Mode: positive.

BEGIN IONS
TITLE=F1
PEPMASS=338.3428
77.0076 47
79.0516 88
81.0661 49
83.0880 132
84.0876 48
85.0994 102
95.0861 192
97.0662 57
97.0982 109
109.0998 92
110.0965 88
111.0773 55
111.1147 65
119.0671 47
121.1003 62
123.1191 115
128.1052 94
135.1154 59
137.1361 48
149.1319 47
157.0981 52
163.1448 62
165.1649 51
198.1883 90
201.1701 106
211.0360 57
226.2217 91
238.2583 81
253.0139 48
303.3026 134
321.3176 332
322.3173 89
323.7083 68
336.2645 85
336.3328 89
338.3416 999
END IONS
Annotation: Ion formula C22H44NO+; adduct and structure open. Retention 477 s.

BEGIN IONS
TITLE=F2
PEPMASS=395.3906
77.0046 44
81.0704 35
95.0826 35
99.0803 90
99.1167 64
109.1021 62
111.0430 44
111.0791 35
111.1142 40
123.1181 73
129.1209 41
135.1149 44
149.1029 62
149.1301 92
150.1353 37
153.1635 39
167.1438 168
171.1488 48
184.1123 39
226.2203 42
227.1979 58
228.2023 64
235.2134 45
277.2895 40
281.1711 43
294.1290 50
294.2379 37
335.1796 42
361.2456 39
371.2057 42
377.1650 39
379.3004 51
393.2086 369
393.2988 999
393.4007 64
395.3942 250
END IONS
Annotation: Not annotated. Retention 478 s.

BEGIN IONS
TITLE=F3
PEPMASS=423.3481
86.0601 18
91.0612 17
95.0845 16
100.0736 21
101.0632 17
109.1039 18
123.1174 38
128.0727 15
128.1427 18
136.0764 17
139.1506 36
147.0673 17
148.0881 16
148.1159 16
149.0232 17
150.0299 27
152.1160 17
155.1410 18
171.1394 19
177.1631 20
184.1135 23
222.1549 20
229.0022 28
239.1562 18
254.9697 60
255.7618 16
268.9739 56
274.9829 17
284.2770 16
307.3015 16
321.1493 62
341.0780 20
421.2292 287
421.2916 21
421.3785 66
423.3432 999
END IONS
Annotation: Not annotated. Retention 478 s.

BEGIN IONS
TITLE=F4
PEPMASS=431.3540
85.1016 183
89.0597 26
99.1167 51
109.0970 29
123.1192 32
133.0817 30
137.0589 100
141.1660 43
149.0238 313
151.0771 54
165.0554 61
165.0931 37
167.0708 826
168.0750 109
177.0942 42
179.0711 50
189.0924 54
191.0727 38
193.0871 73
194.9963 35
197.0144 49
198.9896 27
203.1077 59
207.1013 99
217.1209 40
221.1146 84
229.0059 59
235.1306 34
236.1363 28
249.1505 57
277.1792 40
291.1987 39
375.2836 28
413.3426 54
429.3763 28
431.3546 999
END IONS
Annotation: Best ion formula, uncertain: C28H47O3+. This scan alone may not settle the call. Retention 479 s.
Annotated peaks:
431.3546 precursor
413.3426 C28H45O2+ loss of H2O
277.1792 C17H25O3+
217.1209 C14H17O2+
207.1013 C12H15O3+
203.1077 C13H15O2+
179.0711 C10H11O3+
167.0708 C9H11O3+
165.0554 C9H9O3+
149.0238 C8H5O3+
137.0589 C8H9O2+
99.1167 C7H15+
85.1016 C6H13+

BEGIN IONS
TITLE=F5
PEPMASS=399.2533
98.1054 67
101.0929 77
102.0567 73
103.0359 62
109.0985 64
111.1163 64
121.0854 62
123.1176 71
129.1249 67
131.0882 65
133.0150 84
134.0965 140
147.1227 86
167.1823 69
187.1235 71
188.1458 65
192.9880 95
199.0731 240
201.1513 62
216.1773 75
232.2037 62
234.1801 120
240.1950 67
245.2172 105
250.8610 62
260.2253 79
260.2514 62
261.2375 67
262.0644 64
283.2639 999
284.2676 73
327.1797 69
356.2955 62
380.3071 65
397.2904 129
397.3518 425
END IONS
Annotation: Best ion formula, uncertain: C25H35O4+. This scan alone may not settle the call. Some main peaks are unassigned, so the spectrum may be mixed. Retention 479 s.

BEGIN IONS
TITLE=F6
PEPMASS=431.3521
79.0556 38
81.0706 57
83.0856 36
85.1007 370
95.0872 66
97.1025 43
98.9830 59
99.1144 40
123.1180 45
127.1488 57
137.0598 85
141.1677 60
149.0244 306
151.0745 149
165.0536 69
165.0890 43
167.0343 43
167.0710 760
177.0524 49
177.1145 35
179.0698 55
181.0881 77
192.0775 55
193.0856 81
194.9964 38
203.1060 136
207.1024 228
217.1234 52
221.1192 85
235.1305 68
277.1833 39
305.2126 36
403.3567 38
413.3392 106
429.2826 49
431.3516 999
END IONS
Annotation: C28H47O3+; most likely C28H46O3 as [M+H]+. No structure assigned. Retention 480 s.
Candidates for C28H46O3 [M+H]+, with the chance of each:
CC(=CCC1=C(O)C(C)=C(C)C(=O)C1=O)CCCC(C)CCCC(C)CCCC(C)C, p=0.15
CC1=C(C)C2=C(CCC(C)(CCCC(C)CCCC(C)CCCC(C)C)O2)C(=O)C1=O, p=0.08
COC1=C(CC=C(C)CCCC(C)CCCC(C)CCCC(C)C)C(=O)C(C)=CC1=O, p=0.06
Cc1cc2c(c(C)c1O)C(=O)CC(C)(CCCC(C)CCCC(C)CCCC(C)C)O2, p=0.04
other, p=0.67
Annotated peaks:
431.3516 precursor
413.3392 C28H45O2+ loss of H2O
403.3567 C27H47O2+ loss of CO
305.2126 C19H29O3+
217.1234 C14H17O2+
207.1024 C12H15O3+
203.1060 C13H15O2+
193.0856 C11H13O3+
179.0698 C10H11O3+
167.0710 C9H11O3+
165.0536 C9H9O3+
151.0745 C9H11O2+
137.0598 C8H9O2+
127.1488 C9H19+
85.1007 C6H13+
83.0856 C6H11+
81.0706 C6H9+

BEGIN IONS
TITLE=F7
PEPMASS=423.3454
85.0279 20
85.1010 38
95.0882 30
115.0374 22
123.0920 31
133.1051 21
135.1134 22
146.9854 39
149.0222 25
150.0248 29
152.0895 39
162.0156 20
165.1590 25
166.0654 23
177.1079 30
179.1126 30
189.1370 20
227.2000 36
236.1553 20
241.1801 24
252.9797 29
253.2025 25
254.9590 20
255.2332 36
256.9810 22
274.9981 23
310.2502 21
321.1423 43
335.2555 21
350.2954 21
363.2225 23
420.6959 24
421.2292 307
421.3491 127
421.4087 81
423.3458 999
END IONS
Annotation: Ion formula C24H48NaO4+; adduct and structure open. This ion alone may not settle the call. Retention 480 s.

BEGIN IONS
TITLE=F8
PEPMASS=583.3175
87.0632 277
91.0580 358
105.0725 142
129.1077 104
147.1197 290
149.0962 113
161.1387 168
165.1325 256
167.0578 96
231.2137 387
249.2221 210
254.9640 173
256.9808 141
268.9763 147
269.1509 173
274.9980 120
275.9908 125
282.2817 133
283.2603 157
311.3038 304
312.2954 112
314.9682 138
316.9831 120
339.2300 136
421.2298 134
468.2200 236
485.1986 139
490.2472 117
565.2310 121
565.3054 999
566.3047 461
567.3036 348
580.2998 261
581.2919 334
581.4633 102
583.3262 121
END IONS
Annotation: Neutral losses: H2O to 565.3054. Retention 480 s.

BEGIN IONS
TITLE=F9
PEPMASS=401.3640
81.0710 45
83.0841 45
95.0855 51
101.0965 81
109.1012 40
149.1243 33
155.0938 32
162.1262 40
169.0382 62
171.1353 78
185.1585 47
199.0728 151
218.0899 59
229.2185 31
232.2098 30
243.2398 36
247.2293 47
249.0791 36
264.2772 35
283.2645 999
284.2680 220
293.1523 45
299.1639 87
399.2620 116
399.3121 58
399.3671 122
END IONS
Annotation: Best ion formula, uncertain: C24H49O4+. Retention 480 s.
Candidates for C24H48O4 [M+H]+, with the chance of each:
2-(2-butoxyethoxy)ethyl hexadecanoate, CCCCCCCCCCCCCCCC(=O)OCCOCCOCCCC, p=0.20
2-(2-butoxyethoxy)ethyl 2-hexyldecanoate, CCCCCCCCC(CCCCCC)C(=O)OCCOCCOCCCC, p=0.05
6-hydroxyhexyl 12-hydroxyoctadecanoate, CCCCCCC(O)CCCCCCCCCCC(=O)OCCCCCCO, p=0.05
other, p=0.70
Annotated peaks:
283.2645 C18H35O2+
101.0965 C6H13O+
95.0855 C7H11+

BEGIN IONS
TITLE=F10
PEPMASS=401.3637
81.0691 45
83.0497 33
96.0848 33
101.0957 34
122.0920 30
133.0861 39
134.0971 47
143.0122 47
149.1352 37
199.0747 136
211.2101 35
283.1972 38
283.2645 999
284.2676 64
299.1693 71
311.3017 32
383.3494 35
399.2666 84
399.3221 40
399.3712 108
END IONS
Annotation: C24H49O4+; most likely C24H48O4 as [M+H]+. No structure assigned. Retention 481 s.
Candidates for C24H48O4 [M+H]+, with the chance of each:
2-(2-butoxyethoxy)ethyl hexadecanoate, CCCCCCCCCCCCCCCC(=O)OCCOCCOCCCC, p=0.29
2-(2-butoxyethoxy)ethyl 2-hexyldecanoate, CCCCCCCCC(CCCCCC)C(=O)OCCOCCOCCCC, p=0.08
6-hydroxyhexyl 12-hydroxyoctadecanoate, CCCCCCC(O)CCCCCCCCCCC(=O)OCCCCCCO, p=0.06
other, p=0.57
Annotated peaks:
283.2645 C18H35O2+
81.0691 C6H9+

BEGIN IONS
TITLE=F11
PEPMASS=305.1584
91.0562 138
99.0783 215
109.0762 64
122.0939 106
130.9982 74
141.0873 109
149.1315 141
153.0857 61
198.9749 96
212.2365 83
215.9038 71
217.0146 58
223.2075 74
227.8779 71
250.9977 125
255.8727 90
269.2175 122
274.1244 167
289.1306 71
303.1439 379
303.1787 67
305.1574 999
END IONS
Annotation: Unassigned. Retention 481 s.

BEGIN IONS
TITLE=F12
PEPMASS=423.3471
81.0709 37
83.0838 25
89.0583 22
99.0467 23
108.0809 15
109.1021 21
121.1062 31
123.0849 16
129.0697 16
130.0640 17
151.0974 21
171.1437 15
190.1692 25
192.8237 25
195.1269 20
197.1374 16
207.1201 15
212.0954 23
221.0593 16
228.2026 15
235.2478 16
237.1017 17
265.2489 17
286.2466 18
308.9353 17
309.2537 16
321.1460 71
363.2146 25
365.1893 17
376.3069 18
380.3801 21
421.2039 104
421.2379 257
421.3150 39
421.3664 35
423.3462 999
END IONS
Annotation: Best ion formula, uncertain: C24H48NaO4+. This ion alone may not settle the call. Retention 482 s.

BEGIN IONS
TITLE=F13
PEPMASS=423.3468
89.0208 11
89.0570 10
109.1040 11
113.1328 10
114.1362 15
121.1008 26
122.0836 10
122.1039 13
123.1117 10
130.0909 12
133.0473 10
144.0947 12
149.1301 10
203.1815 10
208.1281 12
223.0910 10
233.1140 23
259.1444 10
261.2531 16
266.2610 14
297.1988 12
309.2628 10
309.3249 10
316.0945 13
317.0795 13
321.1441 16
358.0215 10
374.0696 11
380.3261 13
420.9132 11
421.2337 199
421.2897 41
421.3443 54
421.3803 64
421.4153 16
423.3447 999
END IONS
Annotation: Best ion formula, uncertain: C24H48NaO4+. This ion alone may not settle the call. Retention 483 s.

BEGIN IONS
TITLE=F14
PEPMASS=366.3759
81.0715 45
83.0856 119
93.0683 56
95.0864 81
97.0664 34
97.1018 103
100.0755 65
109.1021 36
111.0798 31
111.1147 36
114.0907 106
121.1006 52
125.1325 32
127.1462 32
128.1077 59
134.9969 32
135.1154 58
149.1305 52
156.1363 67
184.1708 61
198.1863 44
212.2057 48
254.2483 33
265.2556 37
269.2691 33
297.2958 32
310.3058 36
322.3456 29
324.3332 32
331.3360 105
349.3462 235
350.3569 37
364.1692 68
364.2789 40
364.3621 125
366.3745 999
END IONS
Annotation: No annotation. Retention 483 s.

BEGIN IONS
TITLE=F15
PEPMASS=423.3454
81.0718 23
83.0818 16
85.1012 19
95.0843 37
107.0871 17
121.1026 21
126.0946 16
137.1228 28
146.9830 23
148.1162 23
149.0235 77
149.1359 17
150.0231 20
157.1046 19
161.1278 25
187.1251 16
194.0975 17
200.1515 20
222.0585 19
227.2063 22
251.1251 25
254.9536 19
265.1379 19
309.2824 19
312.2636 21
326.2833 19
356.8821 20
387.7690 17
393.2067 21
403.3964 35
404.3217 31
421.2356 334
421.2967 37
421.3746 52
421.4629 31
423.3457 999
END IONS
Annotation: Best ion formula, uncertain: C24H48NaO4+. This ion alone may not settle the call. Retention 484 s.

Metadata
Mass spectrometer: maXis
Run type: blank
Title: AMG 500 09202016
Tags: Fecal, American Gut, Vegetarian, Carnivore
